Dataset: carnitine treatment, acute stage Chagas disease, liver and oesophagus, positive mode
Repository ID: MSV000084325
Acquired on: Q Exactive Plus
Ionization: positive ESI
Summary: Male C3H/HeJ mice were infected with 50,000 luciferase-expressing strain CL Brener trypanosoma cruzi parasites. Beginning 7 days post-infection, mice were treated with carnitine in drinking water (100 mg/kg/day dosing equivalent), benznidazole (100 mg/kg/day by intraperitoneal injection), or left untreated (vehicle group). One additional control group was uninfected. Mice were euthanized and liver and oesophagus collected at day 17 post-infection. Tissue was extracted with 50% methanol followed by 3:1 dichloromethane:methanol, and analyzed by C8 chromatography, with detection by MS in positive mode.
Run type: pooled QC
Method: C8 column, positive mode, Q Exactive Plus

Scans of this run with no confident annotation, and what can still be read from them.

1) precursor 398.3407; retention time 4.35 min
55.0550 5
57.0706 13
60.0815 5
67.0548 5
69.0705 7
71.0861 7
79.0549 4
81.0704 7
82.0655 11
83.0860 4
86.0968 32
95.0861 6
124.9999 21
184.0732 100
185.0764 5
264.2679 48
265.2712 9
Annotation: By mass alone: 95.0861 C7H11+, 86.0968 C5H12N+, 82.0655 C5H8N+, 81.0704 C6H9+, 71.0861 C5H11+, 69.0705 C5H9+, 67.0548 C5H7+, 60.0815 C3H10N+, 57.0706 C4H9+. No confident formula. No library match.

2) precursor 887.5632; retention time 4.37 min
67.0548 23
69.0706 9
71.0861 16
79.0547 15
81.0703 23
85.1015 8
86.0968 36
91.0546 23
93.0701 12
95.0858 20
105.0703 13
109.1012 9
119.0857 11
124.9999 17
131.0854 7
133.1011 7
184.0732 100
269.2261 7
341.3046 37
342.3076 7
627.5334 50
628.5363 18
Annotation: By mass alone: 133.1011 C10H13+, 131.0854 C10H11+, 119.0857 C9H11+, 109.1012 C8H13+, 105.0703 C8H9+, 95.0858 C7H11+, 93.0701 C7H9+, 91.0546 C7H7+, 86.0968 C5H12N+, 85.1015 C6H13+, 81.0703 C6H9+, 79.0547 C6H7+, 71.0861 C5H11+, 69.0706 C5H9+, 67.0548 C5H7+. Possible markers: 91.0546 (benzyl or tropylium). No confident formula. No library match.

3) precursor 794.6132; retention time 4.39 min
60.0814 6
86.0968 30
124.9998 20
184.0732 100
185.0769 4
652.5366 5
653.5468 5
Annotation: By mass alone: 86.0968 C5H12N+, 60.0814 C3H10N+. No confident formula. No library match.

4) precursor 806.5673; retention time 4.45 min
60.0815 6 C3H10N+
71.0735 6
86.0968 40 C5H12N+
98.9845 4 H4O4P+
124.9998 22 C2H6O4P+
146.9816 10
184.0732 100 C5H15NO4P+
623.4996 4
Annotation: Probably PC 38:6, C46H80NO8P, as [M+H]+. (p = 0.81)

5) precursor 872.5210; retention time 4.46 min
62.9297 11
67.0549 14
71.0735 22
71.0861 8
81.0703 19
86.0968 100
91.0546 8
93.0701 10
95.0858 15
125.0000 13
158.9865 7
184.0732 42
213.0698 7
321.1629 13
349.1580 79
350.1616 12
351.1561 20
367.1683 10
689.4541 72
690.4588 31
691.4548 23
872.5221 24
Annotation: By mass alone: 95.0858 C7H11+, 93.0701 C7H9+, 91.0546 C7H7+, 86.0968 C5H12N+, 81.0703 C6H9+, 71.0861 C5H11+, 67.0549 C5H7+. No confident formula. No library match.

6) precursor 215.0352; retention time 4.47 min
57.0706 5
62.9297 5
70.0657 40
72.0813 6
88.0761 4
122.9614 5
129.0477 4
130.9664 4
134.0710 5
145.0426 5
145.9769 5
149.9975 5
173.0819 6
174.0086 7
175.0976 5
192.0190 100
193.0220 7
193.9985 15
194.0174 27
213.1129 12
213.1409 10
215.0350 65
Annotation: By mass alone: 70.0657 C4H8N+. Possible markers: 70.0657 (proline immonium). No confident formula. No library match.

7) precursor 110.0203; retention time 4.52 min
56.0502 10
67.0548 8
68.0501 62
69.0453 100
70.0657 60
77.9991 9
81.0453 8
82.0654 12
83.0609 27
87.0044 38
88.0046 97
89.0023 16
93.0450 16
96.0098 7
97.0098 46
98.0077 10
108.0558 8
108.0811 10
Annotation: No confident formula. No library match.

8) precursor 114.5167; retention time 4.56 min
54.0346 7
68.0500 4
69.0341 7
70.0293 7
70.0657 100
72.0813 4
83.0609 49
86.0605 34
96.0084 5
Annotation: No confident formula. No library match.

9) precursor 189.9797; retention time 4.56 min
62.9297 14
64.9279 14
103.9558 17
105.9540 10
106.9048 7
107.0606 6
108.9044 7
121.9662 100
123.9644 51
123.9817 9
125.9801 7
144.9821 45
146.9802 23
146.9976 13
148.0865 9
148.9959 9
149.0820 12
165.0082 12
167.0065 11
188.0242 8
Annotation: No confident formula. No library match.

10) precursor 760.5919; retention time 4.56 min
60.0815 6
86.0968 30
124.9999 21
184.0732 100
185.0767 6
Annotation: By mass alone: 86.0968 C5H12N+, 60.0815 C3H10N+. No confident formula. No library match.

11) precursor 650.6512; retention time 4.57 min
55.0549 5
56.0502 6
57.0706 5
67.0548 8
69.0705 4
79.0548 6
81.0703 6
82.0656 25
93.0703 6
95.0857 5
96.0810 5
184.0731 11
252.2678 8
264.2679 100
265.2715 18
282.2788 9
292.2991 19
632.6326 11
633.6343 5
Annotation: By mass alone: 96.0810 C6H10N+, 95.0857 C7H11+, 93.0703 C7H9+, 82.0656 C5H8N+, 81.0703 C6H9+, 79.0548 C6H7+, 67.0548 C5H7+, 57.0706 C4H9+, 56.0502 C3H6N+. No confident formula. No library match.

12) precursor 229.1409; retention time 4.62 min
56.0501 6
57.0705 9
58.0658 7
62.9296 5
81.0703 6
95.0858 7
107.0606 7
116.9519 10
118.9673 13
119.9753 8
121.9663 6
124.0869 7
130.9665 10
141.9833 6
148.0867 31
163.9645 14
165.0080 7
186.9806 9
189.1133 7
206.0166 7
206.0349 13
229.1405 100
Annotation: By mass alone: 148.0867 C8H10N3+, 124.0869 C6H10N3+, 107.0606 C6H7N2+, 57.0705 C4H9+. No confident formula. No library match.

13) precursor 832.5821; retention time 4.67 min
60.0815 6 C3H10N+
67.0548 6 C5H7+
71.0735 10
71.0860 4 C5H11+
79.0547 4 C6H7+
81.0704 5 C6H9+
86.0968 63 C5H12N+
91.0545 7 C7H7+
95.0859 6 C7H11+
98.9845 4
124.9998 22
146.9816 29 C2H5NaO4P+
184.0732 100
649.5162 19
650.5174 8
773.5067 12 C43H75NaO8P+
774.5104 6 C42H74NNaO8P+
832.5696 8
Annotation: Ion formula probably C46H84NNaO8P+. Likely class: Glycerophospholipids. (p = 0.75)

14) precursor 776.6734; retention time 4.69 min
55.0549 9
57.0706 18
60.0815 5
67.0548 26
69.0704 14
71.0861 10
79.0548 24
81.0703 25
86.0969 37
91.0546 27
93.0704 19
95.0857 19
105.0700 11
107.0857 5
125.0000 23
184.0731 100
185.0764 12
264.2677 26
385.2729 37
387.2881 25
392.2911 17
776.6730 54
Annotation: By mass alone: 107.0857 C8H11+, 105.0700 C8H9+, 95.0857 C7H11+, 93.0704 C7H9+, 91.0546 C7H7+, 86.0969 C5H12N+, 81.0703 C6H9+, 79.0548 C6H7+, 71.0861 C5H11+, 69.0704 C5H9+, 67.0548 C5H7+, 60.0815 C3H10N+, 57.0706 C4H9+, 55.0549 C4H7+. Possible markers: 91.0546 (benzyl or tropylium). No confident formula. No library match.

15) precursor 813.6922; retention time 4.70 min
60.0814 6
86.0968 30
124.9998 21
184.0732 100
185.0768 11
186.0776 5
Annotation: By mass alone: 86.0968 C5H12N+, 60.0814 C3H10N+. No confident formula. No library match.

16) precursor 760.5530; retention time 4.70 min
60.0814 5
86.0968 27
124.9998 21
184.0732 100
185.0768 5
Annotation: By mass alone: 86.0968 C5H12N+, 60.0814 C3H10N+. No confident formula. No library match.

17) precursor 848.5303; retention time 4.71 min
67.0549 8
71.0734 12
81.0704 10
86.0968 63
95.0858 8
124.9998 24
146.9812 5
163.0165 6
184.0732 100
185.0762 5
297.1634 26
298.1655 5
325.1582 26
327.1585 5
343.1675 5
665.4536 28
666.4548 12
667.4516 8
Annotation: By mass alone: 95.0858 C7H11+, 86.0968 C5H12N+, 81.0704 C6H9+, 67.0549 C5H7+. No confident formula. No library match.

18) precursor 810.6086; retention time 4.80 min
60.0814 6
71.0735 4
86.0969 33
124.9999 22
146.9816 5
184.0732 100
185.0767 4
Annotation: By mass alone: 86.0969 C5H12N+, 60.0814 C3H10N+. No confident formula. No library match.

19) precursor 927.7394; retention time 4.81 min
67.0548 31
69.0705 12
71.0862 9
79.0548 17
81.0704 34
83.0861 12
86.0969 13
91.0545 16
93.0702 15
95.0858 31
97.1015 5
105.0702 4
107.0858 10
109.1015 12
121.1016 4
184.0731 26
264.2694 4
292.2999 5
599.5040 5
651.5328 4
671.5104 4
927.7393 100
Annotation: By mass alone: 121.1016 C9H13+, 109.1015 C8H13+, 107.0858 C8H11+, 105.0702 C8H9+, 97.1015 C7H13+, 95.0858 C7H11+, 93.0702 C7H9+, 91.0545 C7H7+, 86.0969 C5H12N+, 83.0861 C6H11+, 81.0704 C6H9+, 79.0548 C6H7+, 71.0862 C5H11+, 69.0705 C5H9+, 67.0548 C5H7+. Possible markers: 91.0545 (benzyl or tropylium). No confident formula. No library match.

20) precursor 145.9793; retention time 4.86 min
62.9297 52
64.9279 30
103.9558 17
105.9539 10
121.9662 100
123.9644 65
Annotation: Reads as inorganic or metal-containing ion. (p = 0.80)

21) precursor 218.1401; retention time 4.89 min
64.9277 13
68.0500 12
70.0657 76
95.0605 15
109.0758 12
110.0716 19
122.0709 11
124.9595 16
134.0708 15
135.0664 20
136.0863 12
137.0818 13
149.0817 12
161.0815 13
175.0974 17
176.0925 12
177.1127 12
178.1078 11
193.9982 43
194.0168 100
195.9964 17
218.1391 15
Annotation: Composition C10H20NO4+; not identified further. This scan alone may not settle the call.

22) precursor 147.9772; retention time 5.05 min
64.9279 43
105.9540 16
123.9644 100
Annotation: Reads as inorganic or metal-containing ion. (p = 0.80)
